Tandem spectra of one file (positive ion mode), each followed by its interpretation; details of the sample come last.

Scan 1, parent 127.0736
83.0499; 24 "C5H7O+" / 85.0629; 100 "C5H9O+" / 86.0671; 11 / 98.9994; 14 / 99.0869; 18 / 109.0386; 14 / 109.0606; 7 / 110.0746; 14 / 127.0749; 56 "precursor"
-> Best ion formula, uncertain: C7H11O2+. A better scan would help confirm this. Confidence 0.90. RT = 158 s.
Structure candidates for C7H10O2 [M+H]+, most likely first: 5-methylhex-4-ene-2,3-dione, CC(=O)C(=O)C=C(C)C: 38% | 3-methylhex-3-ene-2,5-dione, CC(=O)C=C(C)C(C)=O: 10% | hept-3-ene-2,6-dione, CC(=O)C=CCC(C)=O: 4% | none of these: 48%

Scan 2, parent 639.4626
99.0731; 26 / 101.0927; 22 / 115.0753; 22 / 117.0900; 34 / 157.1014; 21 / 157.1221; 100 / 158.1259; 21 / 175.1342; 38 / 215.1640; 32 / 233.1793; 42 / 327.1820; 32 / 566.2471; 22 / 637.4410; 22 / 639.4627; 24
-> Best ion formula, uncertain: C33H67O11+. A better scan would help confirm this. Much of the strong signal is not assigned to this ion. RT = 373 s

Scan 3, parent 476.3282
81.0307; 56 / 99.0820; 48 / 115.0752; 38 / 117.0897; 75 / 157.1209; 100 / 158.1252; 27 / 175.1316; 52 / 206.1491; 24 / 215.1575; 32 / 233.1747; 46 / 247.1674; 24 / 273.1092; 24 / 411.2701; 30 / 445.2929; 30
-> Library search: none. No confident formula. Small ions: 99.0820 C6H11O+. RT = 446 s

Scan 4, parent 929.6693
99.0802; 28 "C6H11O+" / 101.0892; 27 / 115.0752; 30 "C6H11O2+" / 117.0938; 28 / 157.1224; 100 "C9H17O2+" / 158.1230; 19 / 176.1329; 22 / 215.1639; 55 "C12H23O3+" / 216.1644; 35 / 233.1743; 19 "C12H25O4+" / 273.2046; 20 "C15H29O4+" / 291.2194; 31 "C15H31O5+" / 331.2407; 18 "C25H31+" / 929.6738; 25 "precursor"
-> Best ion formula, uncertain: C48H97O16+. A better scan would help confirm this. Confidence 0.80. RT = 450 s

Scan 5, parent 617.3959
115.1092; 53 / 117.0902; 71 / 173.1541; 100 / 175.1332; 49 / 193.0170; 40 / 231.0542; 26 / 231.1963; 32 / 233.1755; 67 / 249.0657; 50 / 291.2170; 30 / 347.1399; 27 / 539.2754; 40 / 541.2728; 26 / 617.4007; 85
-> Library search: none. No confident formula. RT = 519 s

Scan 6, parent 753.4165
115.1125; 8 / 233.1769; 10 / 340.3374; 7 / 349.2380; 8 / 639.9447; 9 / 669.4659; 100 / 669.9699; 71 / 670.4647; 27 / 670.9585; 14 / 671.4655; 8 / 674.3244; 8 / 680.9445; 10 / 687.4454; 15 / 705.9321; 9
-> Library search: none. No confident formula. RT = 539 s

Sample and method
Species: Homo sapiens
MS platform: maXis
Material: skin swab, armpit
Time: Week 5
Clinical group: healthy
Method: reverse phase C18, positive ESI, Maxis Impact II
Title: Lululemon clothes study
